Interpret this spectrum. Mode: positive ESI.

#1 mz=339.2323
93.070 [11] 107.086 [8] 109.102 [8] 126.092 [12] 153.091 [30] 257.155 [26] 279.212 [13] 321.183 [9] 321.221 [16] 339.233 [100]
Best ion formula, uncertain: C23H31O2+. (p = 0.57). tR 3.6 min.
Assigned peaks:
  m/z 93.070 C7H9+
  m/z 107.086 C8H11+
  m/z 109.102 C8H13+
  m/z 153.091 C9H13O2+ (C14H18 lost)
  m/z 279.212 C21H27+ (C2H4O2 lost)
  m/z 321.221 C23H29O+ (H2O lost)
  m/z 339.233 C23H31O2+ precursor
Structure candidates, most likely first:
  CC1CC2=C(CCC(=O)C2)C2CCC3(C)C(C4CC4C34C=CCO4)C12 as [M+H]+, p=0.08
  C=C1C=C2CCC3C(=CCC4(C)C3CCC43CCC(=O)O3)C2(C)CC1 as [M+H]+, p=0.05
  Quinestradol, CC12CCC3c4ccc(OC5CCCC5)cc4CCC3C1CC(O)C2O as [M+H-H2O]+, p=0.03
  not listed, p=0.84

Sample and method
Organism: Rattus norvegicus
MS platform: Q Exactive
Study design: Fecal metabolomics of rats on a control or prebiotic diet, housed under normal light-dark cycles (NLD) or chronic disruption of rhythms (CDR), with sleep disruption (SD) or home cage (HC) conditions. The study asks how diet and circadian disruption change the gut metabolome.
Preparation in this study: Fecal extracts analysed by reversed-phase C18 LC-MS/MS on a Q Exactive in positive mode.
Material: feces
Treatment: control diet
Setting: chronic disruption of rhythms
Project: ONR Primary - Rat - fecal
Keywords: ONR, Stool, metabolomics, sleep, GNPS
